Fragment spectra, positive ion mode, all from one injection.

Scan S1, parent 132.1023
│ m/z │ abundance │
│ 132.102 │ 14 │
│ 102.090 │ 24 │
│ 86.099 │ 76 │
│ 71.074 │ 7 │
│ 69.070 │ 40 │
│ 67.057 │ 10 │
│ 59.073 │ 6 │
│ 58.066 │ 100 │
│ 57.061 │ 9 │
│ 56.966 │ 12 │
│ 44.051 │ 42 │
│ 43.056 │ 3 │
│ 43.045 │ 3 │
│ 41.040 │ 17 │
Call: Precursor loses C3H9NO2 to 41.040. [M+H]+ of C6H13NO2; probably Leucine, CC(C)CC(N)C(=O)O or a near isomer. This scan alone may not settle the call. Confidence 0.74. Retention time: 41 s.
Structure candidates for C6H13NO2 [M+H]+, most likely first: Leucine, CC(C)CC(N)C(=O)O: 0.74; none of these: 0.26

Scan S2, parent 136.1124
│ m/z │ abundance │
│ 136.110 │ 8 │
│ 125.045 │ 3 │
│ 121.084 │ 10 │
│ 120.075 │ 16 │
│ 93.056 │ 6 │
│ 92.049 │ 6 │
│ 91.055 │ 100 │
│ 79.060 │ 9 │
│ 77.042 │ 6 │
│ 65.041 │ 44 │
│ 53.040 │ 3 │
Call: Precursor loses C2H7N to 91.055. Small ions: 91.055 C7H7+. Often a marker: 91.055 (benzyl or tropylium); isomers are possible. Retention time: 130 s.

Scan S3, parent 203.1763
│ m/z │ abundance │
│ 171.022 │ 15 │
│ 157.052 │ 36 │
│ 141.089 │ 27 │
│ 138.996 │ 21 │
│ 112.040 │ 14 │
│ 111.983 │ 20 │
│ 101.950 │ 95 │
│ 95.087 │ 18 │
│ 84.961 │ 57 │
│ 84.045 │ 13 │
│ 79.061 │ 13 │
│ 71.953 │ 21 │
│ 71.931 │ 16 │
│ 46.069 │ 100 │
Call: Small ions: 95.087 C7H11+. Retention time: 142 s.

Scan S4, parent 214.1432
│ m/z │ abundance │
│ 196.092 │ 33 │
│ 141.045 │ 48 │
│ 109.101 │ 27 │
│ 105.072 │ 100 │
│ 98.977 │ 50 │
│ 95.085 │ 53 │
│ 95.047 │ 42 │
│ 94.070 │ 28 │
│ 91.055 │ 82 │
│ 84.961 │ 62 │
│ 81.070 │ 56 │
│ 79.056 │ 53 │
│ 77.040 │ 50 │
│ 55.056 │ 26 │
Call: Fragment formulas: 91.055 C7H7+, 81.070 C6H9+. Tentative composition C11H20NO3+. Much of the strong signal is not assigned to this ion. Retention time: 154 s.

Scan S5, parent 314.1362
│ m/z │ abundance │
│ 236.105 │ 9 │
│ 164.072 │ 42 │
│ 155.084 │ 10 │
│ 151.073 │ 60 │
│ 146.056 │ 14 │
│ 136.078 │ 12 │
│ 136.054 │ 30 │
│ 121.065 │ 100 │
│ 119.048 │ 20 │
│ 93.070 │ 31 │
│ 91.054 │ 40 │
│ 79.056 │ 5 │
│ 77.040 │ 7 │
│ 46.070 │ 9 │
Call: Small ions: 93.070 C7H9+, 79.056 C6H7+. Retention time: 159 s.

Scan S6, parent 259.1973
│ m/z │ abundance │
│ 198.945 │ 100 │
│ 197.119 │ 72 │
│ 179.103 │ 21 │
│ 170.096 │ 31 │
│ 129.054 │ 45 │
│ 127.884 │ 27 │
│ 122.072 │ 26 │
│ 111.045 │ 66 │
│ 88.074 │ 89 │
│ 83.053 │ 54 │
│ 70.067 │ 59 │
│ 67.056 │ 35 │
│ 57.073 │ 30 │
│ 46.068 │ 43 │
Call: Small ions: 70.067 C4H8N+. Often a marker: 70.067 (proline immonium); isomers are possible. Retention time: 169 s.

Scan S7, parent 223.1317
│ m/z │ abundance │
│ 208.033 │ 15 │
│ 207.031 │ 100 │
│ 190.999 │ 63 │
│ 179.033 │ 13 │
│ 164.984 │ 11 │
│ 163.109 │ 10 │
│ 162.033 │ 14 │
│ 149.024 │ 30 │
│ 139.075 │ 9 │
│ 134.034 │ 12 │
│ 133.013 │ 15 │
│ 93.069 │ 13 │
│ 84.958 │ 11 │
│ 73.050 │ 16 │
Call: Composition C13H19O3+; not identified further. May be an in-source fragment. Much of the strong signal is not assigned to this ion. Retention time: 177 s.

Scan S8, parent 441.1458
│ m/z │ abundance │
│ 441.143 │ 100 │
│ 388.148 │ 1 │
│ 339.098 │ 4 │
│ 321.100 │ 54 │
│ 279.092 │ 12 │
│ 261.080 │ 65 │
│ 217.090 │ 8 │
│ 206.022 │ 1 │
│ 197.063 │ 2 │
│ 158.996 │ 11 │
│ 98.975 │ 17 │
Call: Precursor loses C6H10O5 to 279.092, C6H12O6 to 261.080. Tentative formulas, best first: C18H25N4O7S+ 0.09. Retention time: 179 s.

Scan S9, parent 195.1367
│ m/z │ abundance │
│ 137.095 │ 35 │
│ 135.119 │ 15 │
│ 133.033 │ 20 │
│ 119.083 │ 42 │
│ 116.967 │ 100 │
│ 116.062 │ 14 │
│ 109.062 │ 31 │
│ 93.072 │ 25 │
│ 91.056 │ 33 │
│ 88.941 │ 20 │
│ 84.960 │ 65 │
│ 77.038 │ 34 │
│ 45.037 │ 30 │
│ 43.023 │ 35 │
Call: Unassigned. Retention time: 180 s.

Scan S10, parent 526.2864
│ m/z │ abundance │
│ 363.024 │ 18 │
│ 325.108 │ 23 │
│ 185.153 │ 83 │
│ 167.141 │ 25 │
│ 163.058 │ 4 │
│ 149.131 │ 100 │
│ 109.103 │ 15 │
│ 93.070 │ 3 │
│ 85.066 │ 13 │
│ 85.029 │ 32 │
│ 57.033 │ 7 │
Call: Fragment formulas: 185.153 C11H21O2+, 149.131 C11H17+, 85.029 C4H5O2+. Tentative composition C23H44NO12+. Confidence 0.51. Retention time: 192 s.
Structure candidates for C23H40O12 [M+NH4]+, most likely first: CCCCCCCCC=CC(=O)OC1C(O)C(CO)OC(OC2OC(CO)C(O)C(O)C2O)C1O: 0.12; none of these: 0.88

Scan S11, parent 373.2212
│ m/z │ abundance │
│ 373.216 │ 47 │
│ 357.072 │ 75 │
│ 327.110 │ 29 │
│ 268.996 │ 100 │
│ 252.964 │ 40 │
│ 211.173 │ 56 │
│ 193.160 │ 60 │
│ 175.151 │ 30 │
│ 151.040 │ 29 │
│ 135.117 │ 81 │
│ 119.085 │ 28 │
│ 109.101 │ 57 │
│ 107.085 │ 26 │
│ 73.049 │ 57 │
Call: Precursor loses C6H12O6 to 193.160. Composition C19H33O7+; not identified further. This scan alone may not settle the call. Retention time: 203 s.

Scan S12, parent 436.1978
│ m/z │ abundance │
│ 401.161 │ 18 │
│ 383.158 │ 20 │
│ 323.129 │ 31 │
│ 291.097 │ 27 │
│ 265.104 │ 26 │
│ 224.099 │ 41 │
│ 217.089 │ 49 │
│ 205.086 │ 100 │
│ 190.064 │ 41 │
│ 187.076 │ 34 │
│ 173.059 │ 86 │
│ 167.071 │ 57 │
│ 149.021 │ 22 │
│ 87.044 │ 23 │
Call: Precursor loses H2O + NH3 to 401.161. Assigned ions: 323.129 C20H19O4+, 205.086 C12H13O3+, 187.076 C12H11O2+, 173.059 C11H9O2+, 167.071 C9H11O3+, 87.044 C4H7O2+. Tentative composition C22H30NO8+. Confidence 0.86. Retention time: 209 s.

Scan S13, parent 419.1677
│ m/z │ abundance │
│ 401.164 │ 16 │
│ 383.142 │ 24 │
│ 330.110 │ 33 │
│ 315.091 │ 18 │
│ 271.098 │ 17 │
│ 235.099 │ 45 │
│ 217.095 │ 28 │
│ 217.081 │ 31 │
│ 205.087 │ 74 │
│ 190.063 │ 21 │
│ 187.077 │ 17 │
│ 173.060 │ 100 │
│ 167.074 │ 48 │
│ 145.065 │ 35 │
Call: Fragment formulas: 235.099 C13H15O4+, 205.087 C12H13O3+, 173.060 C11H9O2+. Tentatively syringaresinol, COc1cc(C2OCC3C(c4cc(OC)c(O)c(OC)c4)OCC23)cc(OC)c1O (C22H26O8, [M+H]+). Confidence 0.58. Retention time: 210 s.
Structure candidates for C22H26O8 [M+H]+, most likely first: syringaresinol, COc1cc(C2OCC3C(c4cc(OC)c(O)c(OC)c4)OCC23)cc(OC)c1O: 0.58; COc1cc(C2OCC3C(c4cc(O)c(OC)c(OC)c4)OCC23)cc(OC)c1O (in silico): 0.03; none of these: 0.39

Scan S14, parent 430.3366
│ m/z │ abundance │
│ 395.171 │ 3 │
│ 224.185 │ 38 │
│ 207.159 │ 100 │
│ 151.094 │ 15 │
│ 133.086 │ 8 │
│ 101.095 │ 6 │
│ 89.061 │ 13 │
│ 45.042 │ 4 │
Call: Likely Triethylene glycol monobutyl ether, CCCCOCCOCCOCCO (C10H22O4, [2M+NH4]+). Another ion of the same compound would help confirm this. Confidence 0.74. Retention time: 215 s.

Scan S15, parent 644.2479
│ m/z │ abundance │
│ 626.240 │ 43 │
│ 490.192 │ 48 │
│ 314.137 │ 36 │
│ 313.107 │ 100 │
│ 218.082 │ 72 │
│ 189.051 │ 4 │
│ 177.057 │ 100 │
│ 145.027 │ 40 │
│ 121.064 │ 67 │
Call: Precursor loses H2O to 626.240. Tentative formulas, best first: C29H43NO13P+ 0.42; C36H38NO10+ 0.23; C34H39NNaO10+ 0.22. Retention time: 215 s.

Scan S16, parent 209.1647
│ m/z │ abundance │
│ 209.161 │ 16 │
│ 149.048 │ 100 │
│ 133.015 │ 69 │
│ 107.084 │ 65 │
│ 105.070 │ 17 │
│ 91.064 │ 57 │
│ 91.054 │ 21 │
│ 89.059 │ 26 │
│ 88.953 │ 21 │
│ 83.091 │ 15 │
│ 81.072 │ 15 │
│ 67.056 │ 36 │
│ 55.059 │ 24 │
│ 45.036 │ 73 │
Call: Small ions: 105.070 C8H9+. Retention time: 215 s.

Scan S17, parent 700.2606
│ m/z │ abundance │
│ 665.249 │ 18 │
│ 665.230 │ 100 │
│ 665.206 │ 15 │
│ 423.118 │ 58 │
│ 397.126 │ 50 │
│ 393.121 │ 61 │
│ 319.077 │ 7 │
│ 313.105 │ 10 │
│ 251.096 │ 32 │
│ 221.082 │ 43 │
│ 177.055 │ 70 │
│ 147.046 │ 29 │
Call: Tentative formulas, best first: C35H42NO14+ 0.13. Retention time: 218 s.

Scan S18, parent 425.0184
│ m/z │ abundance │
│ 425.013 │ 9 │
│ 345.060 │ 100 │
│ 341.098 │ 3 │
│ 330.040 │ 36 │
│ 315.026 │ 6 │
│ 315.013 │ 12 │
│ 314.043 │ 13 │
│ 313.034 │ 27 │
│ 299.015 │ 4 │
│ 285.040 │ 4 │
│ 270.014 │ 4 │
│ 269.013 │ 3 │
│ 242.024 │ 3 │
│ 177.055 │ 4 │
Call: Precursor loses SO3 to 345.060. Peaks explained: 345.060 C17H13O8+, 313.034 C16H9O7+. Tentatively COc1cc2c(=O)oc3c(OC)c(OS(=O)(=O)O)cc4c(=O)oc(c1OC)c2c34 (C17H12O11S, [M+H]+). Confidence 0.52. Retention time: 223 s.
Structure candidates for C17H12O11S [M+H]+, most likely first: COc1cc2c(=O)oc3c(OC)c(OS(=O)(=O)O)cc4c(=O)oc(c1OC)c2c34: 0.52; none of these: 0.48

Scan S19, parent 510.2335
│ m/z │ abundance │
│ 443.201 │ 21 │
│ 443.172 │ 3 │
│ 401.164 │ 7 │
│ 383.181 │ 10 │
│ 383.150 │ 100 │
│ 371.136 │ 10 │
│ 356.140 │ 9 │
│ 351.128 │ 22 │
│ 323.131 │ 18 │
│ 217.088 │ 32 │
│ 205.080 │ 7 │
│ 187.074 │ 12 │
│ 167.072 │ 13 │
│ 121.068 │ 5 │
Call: Main product ions: 401.164 C22H25O7+, 383.150 C22H23O6+, 371.136 C17H23O9+, 351.128 C14H23O10+, 217.088 C13H13O3+, 167.072 C9H11O3+. Tentative composition C25H36NO10+. Confidence 0.62. Retention time: 234 s.
Structure candidates for C25H32O10 [M+NH4]+, most likely first: COc1cc(C(OC)C2COC(c3cc(OC)c(O)c(OC)c3)C2COC(C)=O)cc(OC)c1O: 0.34; none of these: 0.66

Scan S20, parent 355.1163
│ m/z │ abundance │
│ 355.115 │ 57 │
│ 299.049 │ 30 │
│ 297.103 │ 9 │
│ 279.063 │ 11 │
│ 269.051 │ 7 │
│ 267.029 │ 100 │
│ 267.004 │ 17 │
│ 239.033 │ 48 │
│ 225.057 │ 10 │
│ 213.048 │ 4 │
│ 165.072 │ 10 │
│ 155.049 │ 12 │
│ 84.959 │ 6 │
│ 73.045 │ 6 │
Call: Fragment formulas: 279.063 C17H11O4+, 225.057 C14H9O3+, 155.049 C11H7O+. Ion C20H19O6+, likely [M+H]+ of C20H18O6; structure open. Confidence 0.79. Retention time: 236 s.

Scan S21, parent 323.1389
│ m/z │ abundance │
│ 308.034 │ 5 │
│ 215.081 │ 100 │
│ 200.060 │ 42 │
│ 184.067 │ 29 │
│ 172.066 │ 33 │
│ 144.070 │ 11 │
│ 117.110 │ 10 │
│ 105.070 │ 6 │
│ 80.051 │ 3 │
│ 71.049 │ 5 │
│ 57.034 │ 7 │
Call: Small ions: 57.034 C3H5O+. Retention time: 242 s.

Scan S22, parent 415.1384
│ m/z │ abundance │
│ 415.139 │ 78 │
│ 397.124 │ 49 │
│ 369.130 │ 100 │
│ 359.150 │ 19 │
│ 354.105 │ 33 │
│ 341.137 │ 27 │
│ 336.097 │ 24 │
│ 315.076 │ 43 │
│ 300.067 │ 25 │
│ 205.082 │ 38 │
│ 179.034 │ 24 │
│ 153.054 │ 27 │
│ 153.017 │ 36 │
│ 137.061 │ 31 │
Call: Precursor loses CH2O2 to 369.130, C2H2O3 to 341.137. Main product ions: 369.130 C21H21O6+, 341.137 C20H21O5+, 153.054 C8H9O3+, 137.061 C8H9O2+. Tentative composition C22H23O8+. Confidence 0.57. Retention time: 243 s.

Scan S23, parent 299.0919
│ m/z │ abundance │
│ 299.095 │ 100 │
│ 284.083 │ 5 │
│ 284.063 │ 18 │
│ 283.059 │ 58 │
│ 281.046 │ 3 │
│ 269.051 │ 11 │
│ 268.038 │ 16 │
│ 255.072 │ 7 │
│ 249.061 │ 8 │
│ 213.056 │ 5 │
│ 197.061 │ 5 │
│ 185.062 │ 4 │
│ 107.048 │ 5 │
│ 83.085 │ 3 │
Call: Tentative composition C17H15O5+. This scan alone may not settle the call. Retention time: 244 s.

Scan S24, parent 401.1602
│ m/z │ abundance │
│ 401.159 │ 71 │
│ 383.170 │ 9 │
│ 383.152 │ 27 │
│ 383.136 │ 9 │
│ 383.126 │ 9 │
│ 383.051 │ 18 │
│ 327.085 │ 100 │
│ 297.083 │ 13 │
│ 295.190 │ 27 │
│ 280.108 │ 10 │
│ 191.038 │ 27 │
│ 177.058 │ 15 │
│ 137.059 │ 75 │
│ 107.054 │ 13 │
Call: Precursor loses H2O to 383.152. Main product ions: 327.085 C18H15O6+, 137.059 C8H9O2+. Tentative composition C22H25O7+. Confidence 0.82. Retention time: 247 s.
Structure candidates for C22H24O7 [M+H]+, most likely first: Ebenfuran VI, COc1cc(O)ccc1-c1oc2cc(OC)c(CCC(C)(C)O)c(O)c2c1C=O: 0.14; none of these: 0.86

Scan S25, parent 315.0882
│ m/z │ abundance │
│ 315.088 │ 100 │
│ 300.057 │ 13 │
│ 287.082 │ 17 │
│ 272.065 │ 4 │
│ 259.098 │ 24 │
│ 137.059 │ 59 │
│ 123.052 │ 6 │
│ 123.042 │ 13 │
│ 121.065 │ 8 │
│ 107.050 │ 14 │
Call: Tentative formulas, best first: C18H11N4O2+ 0.18. Retention time: 251 s.

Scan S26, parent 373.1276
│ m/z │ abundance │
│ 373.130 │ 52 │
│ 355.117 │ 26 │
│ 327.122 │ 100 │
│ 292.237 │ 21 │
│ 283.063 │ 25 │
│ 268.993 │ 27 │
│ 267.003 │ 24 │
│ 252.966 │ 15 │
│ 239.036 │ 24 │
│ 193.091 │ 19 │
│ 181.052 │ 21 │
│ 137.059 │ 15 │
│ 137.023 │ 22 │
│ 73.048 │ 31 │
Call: Precursor loses H2O to 355.117, CH2O2 to 327.122. Retention time: 251 s.

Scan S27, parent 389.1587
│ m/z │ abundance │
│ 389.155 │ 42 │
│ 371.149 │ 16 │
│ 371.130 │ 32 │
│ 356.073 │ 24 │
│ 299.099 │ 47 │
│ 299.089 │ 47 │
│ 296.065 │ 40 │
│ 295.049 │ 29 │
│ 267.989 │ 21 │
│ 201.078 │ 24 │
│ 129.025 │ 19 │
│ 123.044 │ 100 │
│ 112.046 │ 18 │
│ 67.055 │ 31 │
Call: Precursor loses H2O to 371.149. Small ions: 67.055 C5H7+. Retention time: 251 s.

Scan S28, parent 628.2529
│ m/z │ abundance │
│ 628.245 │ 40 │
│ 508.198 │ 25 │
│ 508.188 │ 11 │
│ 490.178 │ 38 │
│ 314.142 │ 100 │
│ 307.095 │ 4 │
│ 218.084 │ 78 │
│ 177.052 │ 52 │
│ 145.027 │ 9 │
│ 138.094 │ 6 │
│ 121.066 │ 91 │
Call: Tentative composition C35H35N5NaO5+. Confidence 0.51. Retention time: 253 s.
Structure candidates for C35H35N5O5 [M+Na]+, most likely first: COc1ccc(CNC(=O)C2(Cc3ccccc3)N=C(c3ccc(OCCCO)cc3)OC2c2ccccc2CN=[N+]=[N-])cc1: 0.12; none of these: 0.88

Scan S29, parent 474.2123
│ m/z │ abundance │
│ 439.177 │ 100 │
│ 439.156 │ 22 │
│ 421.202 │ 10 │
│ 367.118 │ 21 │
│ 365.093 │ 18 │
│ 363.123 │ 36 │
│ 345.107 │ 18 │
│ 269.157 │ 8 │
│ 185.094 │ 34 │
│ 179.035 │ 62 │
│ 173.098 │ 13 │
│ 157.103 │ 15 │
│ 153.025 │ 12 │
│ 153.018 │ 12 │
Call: Precursor loses H2O + NH3 to 439.177. Retention time: 255 s.

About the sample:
Source given for the study: unidentified soil organisms
Mass spectrometer: TripleTOF 5600
Material: soil
Method: positive mode, TripleTOF 5600
Study: Nitrogen deposition soil samples
Keywords: untargeted soil metabolomics
Repository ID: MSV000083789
